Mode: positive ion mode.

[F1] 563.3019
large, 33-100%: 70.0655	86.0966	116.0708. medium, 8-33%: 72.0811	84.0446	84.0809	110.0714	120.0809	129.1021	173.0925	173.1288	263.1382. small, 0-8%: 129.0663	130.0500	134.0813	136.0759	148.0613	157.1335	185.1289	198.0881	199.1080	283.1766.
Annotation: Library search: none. No confident formula. Fragments with one fitting formula: 134.0813 C5H12NO3+, 130.0500 C5H8NO3+, 120.0809 C8H10N+, 116.0708 C5H10NO2+, 86.0966 C5H12N+, 84.0809 C5H10N+, 84.0446 C4H6NO+, 72.0811 C4H10N+, 70.0655 C4H8N+. RT 1.7 min.

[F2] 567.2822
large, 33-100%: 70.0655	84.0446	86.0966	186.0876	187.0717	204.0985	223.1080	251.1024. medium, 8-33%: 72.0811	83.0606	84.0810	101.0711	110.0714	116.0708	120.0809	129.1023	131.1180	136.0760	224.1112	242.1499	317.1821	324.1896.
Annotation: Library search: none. No confident formula. Fragments with one fitting formula: 120.0809 C8H10N+, 116.0708 C5H10NO2+, 101.0711 C4H9N2O+, 86.0966 C5H12N+, 84.0810 C5H10N+, 84.0446 C4H6NO+, 83.0606 C4H7N2+, 72.0811 C4H10N+, 70.0655 C4H8N+. RT 1.8 min.

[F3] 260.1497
large, 33-100%: 70.0655 [C4H8N+]	72.0811 [C4H10N+]	74.0240 [C2H4NO2+]	84.0809 [C5H10N+]	86.0966 [C5H12N+]	120.0808 [C8H10N+]	129.1023	196.1331 [C11H18NO2+ loss of CH2O2 + H2O]	214.1437 [C11H20NO3+ loss of CH2O2]	236.1149	242.1745. medium, 8-33%: 57.0704 [C4H9+]	105.0699 [C8H9+]	110.0712	116.0708 [C5H10NO2+]	123.1171 [C9H15+]	158.0965 [C11H12N+]	170.0968 [C12H12N+ loss of H10O5]	187.1334 [C10H19O3+ loss of C2H3NO2]	189.1124 [C9H17O4+ loss of C3H5NO]	191.1178	244.0972.
Annotation: Tentative composition C12H22NO5+. Estimated probability 0.54. RT 1.8 min.

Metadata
Organism or sample type: Mus musculus
Acquired on: Q Exactive
Preparation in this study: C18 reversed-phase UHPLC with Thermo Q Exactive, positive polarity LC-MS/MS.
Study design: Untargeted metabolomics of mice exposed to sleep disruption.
Strain: C57BL/6N
Treatment: sleep disruption (group not specified)
Method: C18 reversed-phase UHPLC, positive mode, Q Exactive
Study: ONR MouseStudy
Repository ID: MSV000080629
